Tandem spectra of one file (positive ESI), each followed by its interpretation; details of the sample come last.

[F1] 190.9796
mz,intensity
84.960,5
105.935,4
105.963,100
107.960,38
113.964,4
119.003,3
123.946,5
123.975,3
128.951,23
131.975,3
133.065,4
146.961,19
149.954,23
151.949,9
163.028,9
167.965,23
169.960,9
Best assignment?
Likely inorganic or metal-containing ion. RT = 0.4 min

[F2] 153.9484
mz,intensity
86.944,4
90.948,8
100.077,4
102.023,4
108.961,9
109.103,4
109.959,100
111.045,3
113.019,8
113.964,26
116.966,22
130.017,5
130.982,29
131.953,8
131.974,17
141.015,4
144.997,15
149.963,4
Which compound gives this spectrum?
Likely inorganic or metal-containing ion. RT = 0.4 min

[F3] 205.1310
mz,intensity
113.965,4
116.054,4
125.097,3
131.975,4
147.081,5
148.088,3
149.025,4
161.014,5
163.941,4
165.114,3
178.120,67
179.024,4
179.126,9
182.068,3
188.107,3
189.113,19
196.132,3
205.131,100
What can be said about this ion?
Ion formula C10H18N2NaO+; adduct and structure open. This scan alone may not settle the call. RT = 3.0 min

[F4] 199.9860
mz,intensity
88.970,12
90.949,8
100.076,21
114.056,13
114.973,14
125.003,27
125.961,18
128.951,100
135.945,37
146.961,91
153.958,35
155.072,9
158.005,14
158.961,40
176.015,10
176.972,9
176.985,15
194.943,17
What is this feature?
Likely inorganic or metal-containing ion. RT = 3.2 min

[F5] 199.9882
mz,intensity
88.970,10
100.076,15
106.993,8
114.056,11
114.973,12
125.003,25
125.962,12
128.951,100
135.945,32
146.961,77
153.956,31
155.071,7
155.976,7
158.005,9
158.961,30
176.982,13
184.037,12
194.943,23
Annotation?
Likely inorganic or metal-containing ion. RT = 3.4 min

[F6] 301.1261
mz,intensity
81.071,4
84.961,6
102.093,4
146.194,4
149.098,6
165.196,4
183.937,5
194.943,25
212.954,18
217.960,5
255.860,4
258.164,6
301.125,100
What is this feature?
Low-mass fragments fit 81.071 C6H9+. RT = 3.5 min

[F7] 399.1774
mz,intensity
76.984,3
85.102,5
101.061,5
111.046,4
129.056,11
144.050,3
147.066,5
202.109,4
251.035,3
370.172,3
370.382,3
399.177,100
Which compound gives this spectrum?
Likely Bisphenol A bis(2,3-dihydroxypropyl) ether, CC(C)(c1ccc(OCC(O)CO)cc1)c1ccc(OCC(O)CO)cc1 (C21H28O6, [M+Na]+). Likely class: Benzene and substituted derivatives. Another ion of the same compound would help confirm this. RT = 3.7 min.
Fragment ions: 399.177 C21H28NaO6+ precursor; 147.066 C6H11O4+; 129.056 C6H9O3+; 101.061 C5H9O2+; 85.102 C6H13+

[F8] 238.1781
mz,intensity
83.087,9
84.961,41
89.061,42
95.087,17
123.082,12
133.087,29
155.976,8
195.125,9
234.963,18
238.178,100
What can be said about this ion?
Low-mass fragments fit 133.087 C6H13O3+, 89.061 C4H9O2+. Commonly read as 133.087 (polyethylene glycol unit), 89.061 (polyethylene glycol unit), though other structures fit. RT = 3.8 min

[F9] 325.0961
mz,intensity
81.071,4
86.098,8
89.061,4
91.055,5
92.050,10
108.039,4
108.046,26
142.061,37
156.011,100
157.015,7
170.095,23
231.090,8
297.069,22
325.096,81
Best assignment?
Formula candidates: C13H17N4O4S+, score 0.58. Top candidate: [M+H]+ of C13H16N4O4S. Under C13H17N4O4S+: peaks explained: 156.011 C6H6NO2S+, 142.061 C5H8N3O2+, 108.046 C6H6NO+, 92.050 C6H6N+, 91.055 C7H7+, 86.098 C5H12N+, 81.071 C6H9+. RT = 3.8 min

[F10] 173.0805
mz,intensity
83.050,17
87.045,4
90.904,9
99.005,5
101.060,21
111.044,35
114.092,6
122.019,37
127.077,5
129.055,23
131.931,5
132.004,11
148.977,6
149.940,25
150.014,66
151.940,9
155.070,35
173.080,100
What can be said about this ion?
Ion formula C8H13O4+; adduct and structure open. Possibly formed in the source. RT = 3.9 min

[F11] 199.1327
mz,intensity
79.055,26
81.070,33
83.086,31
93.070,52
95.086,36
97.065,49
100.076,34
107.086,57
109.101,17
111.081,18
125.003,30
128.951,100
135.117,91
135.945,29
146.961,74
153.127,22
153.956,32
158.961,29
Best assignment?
Ion formula C11H19O3+; adduct and structure open. RT = 3.9 min.
Fragment ions: 153.127 C10H17O+; 135.117 C10H15+; 111.081 C7H11O+; 109.101 C8H13+; 107.086 C8H11+; 97.065 C6H9O+; 95.086 C7H11+; 93.070 C7H9+; 83.086 C6H11+; 81.070 C6H9+; 79.055 C6H7+

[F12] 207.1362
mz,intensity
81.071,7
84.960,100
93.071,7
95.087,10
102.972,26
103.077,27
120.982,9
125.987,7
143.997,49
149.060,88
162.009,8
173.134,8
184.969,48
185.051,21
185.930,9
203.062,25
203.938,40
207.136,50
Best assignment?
Low-mass fragments fit 95.087 C7H11+, 81.071 C6H9+. RT = 3.9 min

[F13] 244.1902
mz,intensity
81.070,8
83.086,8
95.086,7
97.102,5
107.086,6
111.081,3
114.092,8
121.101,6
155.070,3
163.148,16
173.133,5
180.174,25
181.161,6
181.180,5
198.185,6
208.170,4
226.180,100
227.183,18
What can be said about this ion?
Ion formula C13H26NO3+; adduct and structure open. Another ion of the same compound would help confirm this. RT = 4.1 min

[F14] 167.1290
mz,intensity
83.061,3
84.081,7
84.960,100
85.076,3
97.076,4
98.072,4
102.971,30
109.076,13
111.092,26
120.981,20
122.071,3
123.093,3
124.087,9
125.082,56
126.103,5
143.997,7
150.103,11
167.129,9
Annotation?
Best ion formula, uncertain: C8H15N4+. Some main peaks are unassigned, so the spectrum may be mixed. RT = 4.7 min

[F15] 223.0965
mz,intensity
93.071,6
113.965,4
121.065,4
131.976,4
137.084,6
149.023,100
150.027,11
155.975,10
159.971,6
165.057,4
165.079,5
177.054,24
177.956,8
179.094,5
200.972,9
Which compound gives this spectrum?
Tentatively Diethyl phthalate, CCOC(=O)c1ccccc1C(=O)OCC (C12H14O4, [M+H]+). This scan alone may not settle the call. RT = 4.8 min.
Ranked candidates for C12H14O4 [M+H]+: Diethyl phthalate, CCOC(=O)c1ccccc1C(=O)OCC 0.54; Monobutyl phthalate, CCCCOC(=O)c1ccccc1C(=O)O 0.04; not listed 0.42
Fragment ions: 149.023 C8H5O3+; 93.071 C7H9+

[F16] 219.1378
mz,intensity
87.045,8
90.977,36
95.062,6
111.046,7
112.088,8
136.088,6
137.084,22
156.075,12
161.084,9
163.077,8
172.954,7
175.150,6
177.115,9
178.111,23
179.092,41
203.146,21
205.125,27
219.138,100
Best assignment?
Losses from the precursor: CO2 to 175.150, C4H8 to 163.077. Low-mass fragments fit 87.045 C4H7O2+. RT = 4.8 min

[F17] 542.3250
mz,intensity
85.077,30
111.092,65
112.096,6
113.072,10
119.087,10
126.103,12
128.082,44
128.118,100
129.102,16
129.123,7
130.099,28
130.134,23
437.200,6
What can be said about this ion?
Low-mass fragments fit 130.134 C6H16N3+, 128.118 C6H14N3+, 128.082 C5H10N3O+, 126.103 C6H12N3+, 113.072 C5H9N2O+, 111.092 C6H11N2+, 85.077 C4H9N2+. RT = 5.4 min

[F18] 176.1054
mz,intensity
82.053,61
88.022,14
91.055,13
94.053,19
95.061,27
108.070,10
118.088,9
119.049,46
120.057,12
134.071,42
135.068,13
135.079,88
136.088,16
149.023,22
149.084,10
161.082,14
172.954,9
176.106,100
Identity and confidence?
Low-mass fragments fit 134.071 C7H8N3+, 118.088 C5H12NO2+. RT = 5.4 min

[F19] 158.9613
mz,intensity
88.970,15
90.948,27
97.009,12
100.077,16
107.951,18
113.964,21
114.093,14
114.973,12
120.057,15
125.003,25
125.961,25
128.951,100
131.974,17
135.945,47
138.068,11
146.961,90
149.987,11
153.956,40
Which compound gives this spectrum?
Likely inorganic or metal-containing ion. RT = 5.5 min

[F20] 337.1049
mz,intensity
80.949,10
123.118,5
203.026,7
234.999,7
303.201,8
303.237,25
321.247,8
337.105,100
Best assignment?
Best ion formula, uncertain: C18H18NaO5+. Another ion of the same compound would help confirm this. RT = 5.8 min

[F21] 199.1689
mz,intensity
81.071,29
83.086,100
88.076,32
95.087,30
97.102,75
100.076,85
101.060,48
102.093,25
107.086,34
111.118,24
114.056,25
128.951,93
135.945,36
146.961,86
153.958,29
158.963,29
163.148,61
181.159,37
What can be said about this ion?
Ion formula C12H23O2+; adduct and structure open. Another ion of the same compound would help confirm this. RT = 5.9 min

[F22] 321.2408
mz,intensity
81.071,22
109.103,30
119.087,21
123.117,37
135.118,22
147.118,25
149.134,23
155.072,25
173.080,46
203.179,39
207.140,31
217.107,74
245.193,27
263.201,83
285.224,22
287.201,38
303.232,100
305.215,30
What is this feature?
Best ion formula, uncertain: C20H33O3+. This scan alone may not settle the call. RT = 5.9 min.
Fragment ions: 303.232 C20H31O2+; 287.201 C19H27O2+; 263.201 C17H27O2+; 155.072 C8H11O3+; 149.134 C11H17+; 147.118 C11H15+; 135.118 C10H15+; 123.117 C9H15+; 109.103 C8H13+; 81.071 C6H9+

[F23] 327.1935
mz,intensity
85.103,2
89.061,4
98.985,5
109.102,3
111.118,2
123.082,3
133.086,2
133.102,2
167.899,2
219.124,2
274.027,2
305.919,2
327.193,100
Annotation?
Best ion formula, uncertain: C19H28NaO3+. Another ion of the same compound would help confirm this. RT = 6.0 min.
Fragment ions: 327.193 C19H28NaO3+ precursor; 133.102 C10H13+; 123.082 C8H11O+; 111.118 C8H15+; 109.102 C8H13+; 85.103 C6H13+

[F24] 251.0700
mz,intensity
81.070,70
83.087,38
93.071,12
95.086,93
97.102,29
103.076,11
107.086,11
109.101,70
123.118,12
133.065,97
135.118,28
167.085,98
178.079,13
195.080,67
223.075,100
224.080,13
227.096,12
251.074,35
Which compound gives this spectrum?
Best ion formula, uncertain: C16H11O3+. RT = 6.2 min

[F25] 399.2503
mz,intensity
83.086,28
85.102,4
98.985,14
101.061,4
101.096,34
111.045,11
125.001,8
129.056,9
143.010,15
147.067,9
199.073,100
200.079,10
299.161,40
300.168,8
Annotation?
Ion formula C18H40O7P+; adduct and structure open. This scan alone may not settle the call. RT = 6.4 min

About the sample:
Source: Homo sapiens
Acquired on: Q Exactive
Study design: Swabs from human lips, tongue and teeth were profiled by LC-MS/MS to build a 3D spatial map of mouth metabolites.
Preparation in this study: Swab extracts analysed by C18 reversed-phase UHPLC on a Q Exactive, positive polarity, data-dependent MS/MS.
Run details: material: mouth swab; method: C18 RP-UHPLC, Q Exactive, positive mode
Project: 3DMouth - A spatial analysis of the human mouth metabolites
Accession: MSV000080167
